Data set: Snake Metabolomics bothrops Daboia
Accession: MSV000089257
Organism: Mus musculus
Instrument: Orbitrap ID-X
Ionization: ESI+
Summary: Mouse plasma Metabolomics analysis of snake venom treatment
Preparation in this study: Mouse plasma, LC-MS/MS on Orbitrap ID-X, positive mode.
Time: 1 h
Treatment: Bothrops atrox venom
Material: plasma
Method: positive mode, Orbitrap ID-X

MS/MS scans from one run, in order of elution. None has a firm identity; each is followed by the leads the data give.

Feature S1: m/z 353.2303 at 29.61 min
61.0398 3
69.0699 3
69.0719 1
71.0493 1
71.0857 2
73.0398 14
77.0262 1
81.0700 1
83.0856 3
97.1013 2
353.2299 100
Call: No annotation.

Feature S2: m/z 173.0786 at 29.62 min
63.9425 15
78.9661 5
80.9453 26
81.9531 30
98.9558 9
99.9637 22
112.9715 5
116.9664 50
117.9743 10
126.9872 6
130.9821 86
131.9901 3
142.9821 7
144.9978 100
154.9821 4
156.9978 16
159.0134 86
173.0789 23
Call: Tentative composition C6H14NaO4+. Much of the strong signal is not assigned to this ion.

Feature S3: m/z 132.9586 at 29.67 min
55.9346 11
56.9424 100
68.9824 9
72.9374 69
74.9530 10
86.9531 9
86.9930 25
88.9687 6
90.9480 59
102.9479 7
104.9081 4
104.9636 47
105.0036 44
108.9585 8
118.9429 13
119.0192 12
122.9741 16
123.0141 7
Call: Reads as inorganic or metal-containing ion. (p = 0.80)

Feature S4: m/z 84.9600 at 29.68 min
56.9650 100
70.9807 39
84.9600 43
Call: Probably not a sample metabolite as such: calcium adduct ion, CaCHO2+. (p = 0.93)

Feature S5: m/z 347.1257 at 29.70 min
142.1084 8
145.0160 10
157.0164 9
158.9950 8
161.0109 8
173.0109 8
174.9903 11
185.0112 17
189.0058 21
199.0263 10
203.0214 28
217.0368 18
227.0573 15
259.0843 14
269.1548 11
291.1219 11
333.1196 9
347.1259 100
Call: Ion formula C20H20NaO4+; adduct and structure open. This ion alone may not settle the call.

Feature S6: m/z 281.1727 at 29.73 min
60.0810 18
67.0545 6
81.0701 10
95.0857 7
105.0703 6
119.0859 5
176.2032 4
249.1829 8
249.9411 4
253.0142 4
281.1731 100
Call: Tentative composition C14H26NaO4+. A better scan would help confirm this.

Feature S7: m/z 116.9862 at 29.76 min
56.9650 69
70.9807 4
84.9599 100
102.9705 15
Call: Reads as inorganic or metal-containing ion. (p = 0.80)

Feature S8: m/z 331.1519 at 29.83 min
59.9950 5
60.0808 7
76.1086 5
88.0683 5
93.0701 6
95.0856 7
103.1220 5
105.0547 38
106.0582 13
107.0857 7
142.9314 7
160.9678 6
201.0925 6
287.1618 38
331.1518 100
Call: Tentative composition C17H24NaO5+. (p = 0.51).
Assigned peaks: 331.1518 C17H24NaO5+ precursor; 287.1618 C16H24NaO3+ (loss of CO2); 107.0857 C8H11+; 105.0547 C4H9O3+; 95.0856 C7H11+; 93.0701 C7H9+

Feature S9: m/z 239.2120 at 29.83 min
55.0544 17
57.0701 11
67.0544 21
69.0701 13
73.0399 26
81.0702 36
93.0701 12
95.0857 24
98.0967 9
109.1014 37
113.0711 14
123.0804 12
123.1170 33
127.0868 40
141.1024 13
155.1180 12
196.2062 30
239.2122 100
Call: Mass differences fit HNCO to 196.2062. Ranked ion formulas (unconfirmed): C14H27N2O+, score 0.69. Under C14H27N2O+: assigned ions: 196.2062 C13H26N+, 155.1180 C8H15N2O+, 141.1024 C7H13N2O+, 127.0868 C6H11N2O+, 123.1170 C9H15+, 123.0804 C8H11O+, 113.0711 C5H9N2O+, 109.1014 C8H13+, 98.0967 C6H12N+, 95.0857 C7H11+, 93.0701 C7H9+, 81.0702 C6H9+, 73.0399 C2H5N2O+, 69.0701 C5H9+, 67.0544 C5H7+, 57.0701 C4H9+, 55.0544 C4H7+.

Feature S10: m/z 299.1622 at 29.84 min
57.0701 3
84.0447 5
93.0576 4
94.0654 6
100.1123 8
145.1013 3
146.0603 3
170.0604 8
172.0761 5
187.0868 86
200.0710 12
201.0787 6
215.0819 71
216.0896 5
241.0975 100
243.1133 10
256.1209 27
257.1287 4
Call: Ion formula C17H24NaO3+; adduct and structure open. This ion alone may not settle the call.

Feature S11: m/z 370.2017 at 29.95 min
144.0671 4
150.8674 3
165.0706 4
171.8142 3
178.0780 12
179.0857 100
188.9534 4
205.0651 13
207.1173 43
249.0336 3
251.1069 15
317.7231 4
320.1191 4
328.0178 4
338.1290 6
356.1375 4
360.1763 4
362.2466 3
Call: Ranked ion formulas (unconfirmed): C22H28NO4+, score 0.77. Under C22H28NO4+: fragment formulas: 251.1069 C17H15O2+, 207.1173 C16H15+, 179.0857 C14H11+, 165.0706 C13H9+.

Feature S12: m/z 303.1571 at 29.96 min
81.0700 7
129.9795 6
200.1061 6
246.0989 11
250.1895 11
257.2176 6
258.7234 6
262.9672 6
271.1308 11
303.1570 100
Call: Tentative composition C16H24NaO4+. A better scan would help confirm this.

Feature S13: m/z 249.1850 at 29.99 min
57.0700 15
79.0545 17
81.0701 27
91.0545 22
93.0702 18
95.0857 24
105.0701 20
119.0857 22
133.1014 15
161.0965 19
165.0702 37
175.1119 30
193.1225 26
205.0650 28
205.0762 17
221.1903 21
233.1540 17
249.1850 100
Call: Ion formula C16H25O2+; adduct and structure open. (p = 0.96).
Assigned peaks: 249.1850 C16H25O2+ precursor; 233.1540 C15H21O2+ (loss of CH4); 221.1903 C15H25O+ (loss of CO); 193.1225 C12H17O2+ (loss of C4H8); 175.1119 C12H15O+ (loss of C4H10O); 161.0965 C11H13O+ (loss of C5H12O); 133.1014 C10H13+; 119.0857 C9H11+; 105.0701 C8H9+; 95.0857 C7H11+; 93.0702 C7H9+; 91.0545 C7H7+; 81.0701 C6H9+; 79.0545 C6H7+; 57.0700 C4H9+

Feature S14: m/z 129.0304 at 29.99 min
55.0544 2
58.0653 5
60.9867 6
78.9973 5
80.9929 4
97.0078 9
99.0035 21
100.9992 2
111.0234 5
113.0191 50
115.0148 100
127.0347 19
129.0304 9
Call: Probably not a sample metabolite as such: magnesium adduct ion, MgC6H5N2+. (p = 0.94)

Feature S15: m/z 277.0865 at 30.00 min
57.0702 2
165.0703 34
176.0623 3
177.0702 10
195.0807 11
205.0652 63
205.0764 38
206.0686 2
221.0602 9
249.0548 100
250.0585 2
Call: Tentative composition C18H13O3+. (p = 0.86).
Assigned peaks: 249.0548 C16H9O3+ (loss of C2H4); 221.0602 C15H9O2+ (loss of C3H4O); 205.0652 C15H9O+ (loss of C3H4O2); 195.0807 C14H11O+ (loss of C4H2O2); 177.0702 C14H9+; 165.0703 C13H9+
Possible structures for C18H14O4 [M+H-H2O]+ (probability): 5-ethoxycarbonylphenanthrene-4-carboxylic acid, CCOC(=O)c1cccc2ccc3cccc(C(=O)O)c3c12, p=33%; none of these, p=67%

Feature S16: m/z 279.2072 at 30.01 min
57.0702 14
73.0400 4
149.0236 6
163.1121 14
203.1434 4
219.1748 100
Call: C16H27N2O2+; most likely C16H26N2O2 as [M+H]+. No structure assigned. Class: Benzene and substituted derivatives. (p = 0.78).
Assigned peaks: 219.1748 C15H23O+ (loss of CH4N2O); 163.1121 C11H15O+; 57.0702 C4H9+
Possible structures for C16H26N2O2 [M+H]+ (probability): CN(Cc1cc(C(C)(C)C)c(O)c(C(C)(C)C)c1)N=O (in silico), p=14%; (3,5-ditert-butyl-4-hydroxyphenyl)methylurea, CC(C)(C)c1cc(CNC(N)=O)cc(C(C)(C)C)c1O, p=11%; none of these, p=75%

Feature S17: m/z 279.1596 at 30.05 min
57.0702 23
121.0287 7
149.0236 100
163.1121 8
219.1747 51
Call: Tentatively Diisobutyl phthalate, CC(C)COC(=O)c1ccccc1C(=O)OCC(C)C or a related isomer (C16H22O4, [M+H]+). Class: Benzene and substituted derivatives. (p = 0.56).
Assigned peaks: 163.1121 C11H15O+; 149.0236 C8H5O3+; 121.0287 C7H5O2+; 57.0702 C4H9+
Possible structures for C16H22O4 [M+H]+ (probability): Dibutyl phthalate, CCCCOC(=O)c1ccccc1C(=O)OCCCC, p=30%; Diisobutyl phthalate, CC(C)COC(=O)c1ccccc1C(=O)OCC(C)C, p=9%; Di-tert-butyl phthalate, CC(C)(C)OC(=O)c1ccccc1C(=O)OC(C)(C)C, p=6%; none of these, p=55%

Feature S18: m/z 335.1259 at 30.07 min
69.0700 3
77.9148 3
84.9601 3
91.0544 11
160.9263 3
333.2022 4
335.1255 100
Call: C19H20NaO4+; most likely C19H20O4 as [M+Na]+. No structure assigned. (p = 0.71).
Assigned peaks: 335.1255 C19H20NaO4+ precursor; 91.0544 C7H7+; 69.0700 C5H9+
Possible structures for C19H20O4 [M+Na]+ (probability): Benzyl butyl phthalate, CCCCOC(=O)c1ccccc1C(=O)OCc1ccccc1, p=46%; none of these, p=54%

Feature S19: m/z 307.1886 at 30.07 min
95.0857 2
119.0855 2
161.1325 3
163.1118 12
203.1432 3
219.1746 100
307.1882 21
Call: Ranked ion formulas (unconfirmed): C16H28NaO4+, score 0.22.

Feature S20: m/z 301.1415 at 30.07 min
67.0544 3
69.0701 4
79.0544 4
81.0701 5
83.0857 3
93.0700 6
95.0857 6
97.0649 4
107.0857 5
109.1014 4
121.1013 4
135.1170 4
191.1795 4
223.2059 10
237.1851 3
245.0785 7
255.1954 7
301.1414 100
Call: Tentative composition C16H22NaO4+. (p = 0.54).
Assigned peaks: 301.1414 C16H22NaO4+ precursor; 245.0785 C12H14NaO4+ (loss of C4H8); 135.1170 C10H15+; 121.1013 C9H13+; 109.1014 C8H13+; 107.0857 C8H11+; 97.0649 C6H9O+; 95.0857 C7H11+; 93.0700 C7H9+; 83.0857 C6H11+; 81.0701 C6H9+; 79.0544 C6H7+; 69.0701 C5H9+; 67.0544 C5H7+

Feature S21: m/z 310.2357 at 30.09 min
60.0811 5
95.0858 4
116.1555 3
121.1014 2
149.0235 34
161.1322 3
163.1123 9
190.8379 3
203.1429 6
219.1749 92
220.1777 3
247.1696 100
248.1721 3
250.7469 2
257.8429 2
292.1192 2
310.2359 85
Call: Ion formula C16H33NNaO3+; adduct and structure open. This ion alone may not settle the call.

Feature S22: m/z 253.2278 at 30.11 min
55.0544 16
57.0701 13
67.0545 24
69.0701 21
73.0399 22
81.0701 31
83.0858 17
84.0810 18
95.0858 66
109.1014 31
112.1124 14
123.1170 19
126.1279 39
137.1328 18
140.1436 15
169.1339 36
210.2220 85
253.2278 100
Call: Tentative composition C15H29N2O+. A better scan would help confirm this. (p = 0.79).
Assigned peaks: 253.2278 C15H29N2O+ precursor; 210.2220 C14H28N+ (loss of HNCO); 169.1339 C9H17N2O+ (loss of C6H12); 140.1436 C9H18N+; 137.1328 C10H17+; 126.1279 C8H16N+; 123.1170 C9H15+; 112.1124 C7H14N+; 109.1014 C8H13+; 95.0858 C7H11+; 84.0810 C5H10N+; 83.0858 C6H11+; 81.0701 C6H9+; 73.0399 C2H5N2O+; 69.0701 C5H9+; 67.0545 C5H7+; 57.0701 C4H9+; 55.0544 C4H7+

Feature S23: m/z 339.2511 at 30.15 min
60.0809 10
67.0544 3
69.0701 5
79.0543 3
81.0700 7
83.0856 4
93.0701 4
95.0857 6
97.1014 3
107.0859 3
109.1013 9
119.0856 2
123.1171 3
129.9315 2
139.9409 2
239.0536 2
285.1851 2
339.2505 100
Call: Unknown.

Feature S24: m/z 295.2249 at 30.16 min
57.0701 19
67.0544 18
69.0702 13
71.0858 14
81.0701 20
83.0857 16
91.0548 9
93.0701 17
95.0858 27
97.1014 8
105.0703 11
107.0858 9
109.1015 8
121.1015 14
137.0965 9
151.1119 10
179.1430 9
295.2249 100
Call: Ranked ion formulas (unconfirmed): C16H32NaO3+, score 0.08.

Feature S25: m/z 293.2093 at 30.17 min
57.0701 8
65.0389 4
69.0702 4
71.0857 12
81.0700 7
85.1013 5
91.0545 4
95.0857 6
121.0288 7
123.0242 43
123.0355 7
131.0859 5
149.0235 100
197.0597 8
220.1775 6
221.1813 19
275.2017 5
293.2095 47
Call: Tentative composition C16H30NaO3+. A better scan would help confirm this.
